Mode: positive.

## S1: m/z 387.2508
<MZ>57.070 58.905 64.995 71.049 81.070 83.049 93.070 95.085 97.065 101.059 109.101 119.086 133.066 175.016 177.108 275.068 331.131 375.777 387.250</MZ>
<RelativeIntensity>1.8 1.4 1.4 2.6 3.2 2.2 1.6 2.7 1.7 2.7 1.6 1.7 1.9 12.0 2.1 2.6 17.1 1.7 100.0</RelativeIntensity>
The ion is C22H36NaO4+. This ion alone may not settle the call. Observed at 6.9 min.

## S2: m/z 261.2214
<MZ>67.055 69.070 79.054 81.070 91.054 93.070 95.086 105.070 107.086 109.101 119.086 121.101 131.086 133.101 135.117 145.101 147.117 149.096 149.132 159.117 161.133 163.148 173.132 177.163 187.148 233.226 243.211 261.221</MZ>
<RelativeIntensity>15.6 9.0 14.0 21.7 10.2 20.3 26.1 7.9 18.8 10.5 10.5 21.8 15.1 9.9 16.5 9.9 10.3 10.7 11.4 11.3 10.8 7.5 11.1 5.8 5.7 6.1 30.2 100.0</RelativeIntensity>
<annotation>"C5H7+ loss of C13H22O" "C5H9+ loss of C13H20O" "C6H7+ loss of C12H22O" "C6H9+ loss of C12H20O" "C7H7+ loss of C11H22O" "C7H9+ loss of C11H20O" "C7H11+ loss of C11H18O" "C8H9+ loss of C10H20O" "C8H11+ loss of C10H18O" "C8H13+ loss of C10H16O" "C9H11+ loss of C9H18O" "" "" "" "" "" "" "C10H13O+ loss of C8H16" "C11H17+ loss of C7H12O" "C12H15+ loss of C6H14O" "C12H17+ loss of C6H12O" "C12H19+ loss of C6H10O" "C13H17+ loss of C5H12O" "C13H21+ loss of C5H8O" "C14H19+ loss of C4H10O" "C17H29+ loss of CO" "C18H27+ loss of H2O" "precursor"</annotation>
Tentatively the lipid FA 18:3 (C18H30O2, [M+H-H2O]+). Confidence 0.53. Observed at 6.9 min.

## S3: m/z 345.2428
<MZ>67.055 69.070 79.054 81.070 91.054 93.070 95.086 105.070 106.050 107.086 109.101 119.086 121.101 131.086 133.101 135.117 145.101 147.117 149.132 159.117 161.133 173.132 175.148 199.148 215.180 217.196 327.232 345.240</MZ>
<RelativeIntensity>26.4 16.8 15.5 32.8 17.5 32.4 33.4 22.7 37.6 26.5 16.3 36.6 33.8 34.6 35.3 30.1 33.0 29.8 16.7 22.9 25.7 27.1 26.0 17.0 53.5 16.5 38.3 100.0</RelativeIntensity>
Losses from the precursor: H2O to 327.232. Low-mass fragments fit 173.132 C13H17+, 161.133 C12H17+, 159.117 C12H15+, 149.132 C11H17+, 119.086 C9H11+, 109.101 C8H13+, 107.086 C8H11+, 106.050 C3H8NO3+, 105.070 C8H9+, 95.086 C7H11+, 93.070 C7H9+, 91.054 C7H7+, 81.070 C6H9+, 79.054 C6H7+, 69.070 C5H9+, 67.055 C5H7+. Possible markers: 91.054 (benzyl or tropylium). Observed at 7.0 min.

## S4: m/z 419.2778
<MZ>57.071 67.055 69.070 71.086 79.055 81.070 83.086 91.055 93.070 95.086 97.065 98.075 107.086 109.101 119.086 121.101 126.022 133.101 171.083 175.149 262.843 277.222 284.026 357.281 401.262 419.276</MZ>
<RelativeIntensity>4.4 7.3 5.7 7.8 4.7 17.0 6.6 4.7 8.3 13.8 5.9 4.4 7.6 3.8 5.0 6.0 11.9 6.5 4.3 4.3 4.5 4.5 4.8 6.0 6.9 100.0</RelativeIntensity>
Low-mass fragments fit 119.086 C9H11+, 109.101 C8H13+, 107.086 C8H11+, 97.065 C6H9O+, 95.086 C7H11+, 93.070 C7H9+, 91.055 C7H7+, 83.086 C6H11+, 81.070 C6H9+, 79.055 C6H7+, 71.086 C5H11+, 69.070 C5H9+, 67.055 C5H7+. Possible markers: 91.055 (benzyl or tropylium). Observed at 7.0 min.

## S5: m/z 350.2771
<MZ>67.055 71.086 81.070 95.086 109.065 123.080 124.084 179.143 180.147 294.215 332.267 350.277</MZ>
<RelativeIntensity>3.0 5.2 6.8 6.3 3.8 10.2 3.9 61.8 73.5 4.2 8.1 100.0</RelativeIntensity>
The ion is C22H37O3+. What was isolated is the M+1 isotope of that ion. Observed at 7.0 min.

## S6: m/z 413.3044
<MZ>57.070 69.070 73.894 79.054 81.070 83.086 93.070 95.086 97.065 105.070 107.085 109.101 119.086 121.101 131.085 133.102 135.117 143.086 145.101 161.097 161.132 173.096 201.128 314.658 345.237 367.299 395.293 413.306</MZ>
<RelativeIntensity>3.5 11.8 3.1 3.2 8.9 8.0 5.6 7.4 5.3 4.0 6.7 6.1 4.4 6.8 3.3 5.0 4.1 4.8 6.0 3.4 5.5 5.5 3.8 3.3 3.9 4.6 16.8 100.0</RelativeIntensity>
<annotation>"C4H9+" "C5H9+" "" "C6H7+" "C6H9+" "C6H11+" "C7H9+" "C7H11+" "C6H9O+" "C8H9+" "C8H11+" "C8H13+" "C9H11+" "" "" "" "" "C11H11+" "" "C11H13O+" "C12H17+" "C12H13O+" "C14H17O+" "" "" "C26H39O+ loss of CH2O2" "" "precursor"</annotation>
Tentative composition C27H41O3+. Confidence 0.84. Observed at 7.0 min.

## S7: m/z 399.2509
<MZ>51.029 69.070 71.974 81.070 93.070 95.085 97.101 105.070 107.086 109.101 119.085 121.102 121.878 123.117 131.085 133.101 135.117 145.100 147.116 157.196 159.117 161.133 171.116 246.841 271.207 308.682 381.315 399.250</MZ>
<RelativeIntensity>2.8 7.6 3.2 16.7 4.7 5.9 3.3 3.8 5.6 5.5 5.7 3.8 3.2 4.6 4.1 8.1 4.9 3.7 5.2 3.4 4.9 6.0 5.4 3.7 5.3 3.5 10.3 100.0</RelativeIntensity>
<annotation>"" "C5H9+" "" "C6H9+" "C7H9+" "C7H11+" "C7H13+" "C8H9+" "C8H11+" "C8H13+" "C9H11+" "" "" "C9H15+" "" "" "" "" "" "" "C12H15+" "C12H17+" "C13H15+" "" "C19H27O+ loss of C4H9NaO3" "" "" "precursor"</annotation>
Tentative composition C23H36NaO4+. This ion alone may not settle the call. Confidence 0.78. Observed at 7.0 min.

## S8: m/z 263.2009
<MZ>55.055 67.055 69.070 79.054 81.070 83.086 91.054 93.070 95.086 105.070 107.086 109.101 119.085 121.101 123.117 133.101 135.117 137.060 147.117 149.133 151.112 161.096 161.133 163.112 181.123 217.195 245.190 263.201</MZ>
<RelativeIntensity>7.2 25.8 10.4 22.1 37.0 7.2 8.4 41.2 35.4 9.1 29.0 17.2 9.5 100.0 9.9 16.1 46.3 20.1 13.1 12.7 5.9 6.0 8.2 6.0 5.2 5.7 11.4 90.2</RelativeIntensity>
<annotation>"C4H7+" "C5H7+ loss of C12H20O2" "C5H9+ loss of C12H18O2" "C6H7+ loss of C11H20O2" "C6H9+ loss of C11H18O2" "C6H11+ loss of C11H16O2" "C7H7+ loss of C10H20O2" "C7H9+ loss of C10H18O2" "C7H11+ loss of C10H16O2" "C8H9+ loss of C9H18O2" "C8H11+ loss of C9H16O2" "C8H13+ loss of C9H14O2" "C9H11+ loss of C8H16O2" "" "C9H15+ loss of C8H12O2" "" "" "C8H9O2+ loss of C9H18" "" "C11H17+ loss of C6H10O2" "C10H15O+ loss of C7H12O" "C11H13O+ loss of C6H14O" "C12H17+ loss of C5H10O2" "C11H15O+ loss of C6H12O" "C11H17O2+ loss of C6H10" "C16H25+ loss of CH2O2" "C17H25O+ loss of H2O" "precursor"</annotation>
Tentatively the lipid FA 17:3;O (C17H28O3, [M+H-H2O]+). Confidence 0.56. Observed at 7.0 min.

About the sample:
Source given for the study: environmental samples
Instrument: Q Exactive
Method: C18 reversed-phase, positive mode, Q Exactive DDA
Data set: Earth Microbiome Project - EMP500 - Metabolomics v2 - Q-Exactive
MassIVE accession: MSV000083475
